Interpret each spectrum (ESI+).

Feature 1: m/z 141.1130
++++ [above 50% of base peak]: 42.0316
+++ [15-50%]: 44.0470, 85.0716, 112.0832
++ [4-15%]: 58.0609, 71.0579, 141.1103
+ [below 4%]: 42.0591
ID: Tentative composition C6H13N4+. This ion alone may not settle the call. Much of the strong signal is not assigned to this ion. RT 25.3 min.

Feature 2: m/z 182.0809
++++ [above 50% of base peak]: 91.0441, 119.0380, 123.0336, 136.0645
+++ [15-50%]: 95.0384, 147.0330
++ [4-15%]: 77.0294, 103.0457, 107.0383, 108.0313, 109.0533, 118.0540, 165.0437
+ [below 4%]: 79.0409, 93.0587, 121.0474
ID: Ion formula C9H12NO3+; adduct and structure open. Much of the strong signal is not assigned to this ion. RT 26.0 min.

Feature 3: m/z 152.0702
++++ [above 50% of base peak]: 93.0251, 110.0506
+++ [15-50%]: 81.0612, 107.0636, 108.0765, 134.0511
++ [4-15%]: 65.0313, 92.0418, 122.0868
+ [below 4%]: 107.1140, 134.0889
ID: Ion formula C8H10NO2+; adduct and structure open. Much of the strong signal is not assigned to this ion. RT 25.5 min.

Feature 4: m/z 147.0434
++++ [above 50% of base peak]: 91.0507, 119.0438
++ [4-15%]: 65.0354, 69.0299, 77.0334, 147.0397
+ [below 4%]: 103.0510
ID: Tentative composition C9H7O2+. Much of the strong signal is not assigned to this ion. RT 25.4 min.

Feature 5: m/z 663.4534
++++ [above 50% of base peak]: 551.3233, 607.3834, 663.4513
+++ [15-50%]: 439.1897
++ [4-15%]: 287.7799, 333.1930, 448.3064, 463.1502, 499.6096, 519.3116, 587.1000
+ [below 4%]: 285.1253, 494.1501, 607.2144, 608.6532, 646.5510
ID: Tentative composition C42H64O4P+. RT 25.6 min.

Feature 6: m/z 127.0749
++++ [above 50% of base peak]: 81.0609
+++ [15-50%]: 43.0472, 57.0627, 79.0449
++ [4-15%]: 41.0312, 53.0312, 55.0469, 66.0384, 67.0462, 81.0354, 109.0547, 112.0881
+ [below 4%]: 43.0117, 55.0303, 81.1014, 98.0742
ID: Tentative composition C7H11O2+. Much of the strong signal is not assigned to this ion. RT 25.6 min.

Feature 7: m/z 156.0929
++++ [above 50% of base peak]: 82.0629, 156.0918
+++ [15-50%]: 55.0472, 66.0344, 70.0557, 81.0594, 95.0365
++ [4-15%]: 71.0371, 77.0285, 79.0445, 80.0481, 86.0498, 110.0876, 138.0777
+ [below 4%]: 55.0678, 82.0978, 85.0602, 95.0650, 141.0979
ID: Neutral losses: CH2O2 to 110.0876. RT 25.8 min.

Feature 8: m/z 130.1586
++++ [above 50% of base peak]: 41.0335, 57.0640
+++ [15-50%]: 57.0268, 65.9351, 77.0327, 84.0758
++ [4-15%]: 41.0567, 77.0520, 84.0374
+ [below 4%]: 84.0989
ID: Ion formula C8H20N+; adduct and structure open. Much of the strong signal is not assigned to this ion. RT 25.8 min.

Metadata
Organism or sample type: Homo sapiens
MS platform: 6545 Q-TOF LC/MS
Gradient duration: 120 min
Dose: 10 uL injection
Title: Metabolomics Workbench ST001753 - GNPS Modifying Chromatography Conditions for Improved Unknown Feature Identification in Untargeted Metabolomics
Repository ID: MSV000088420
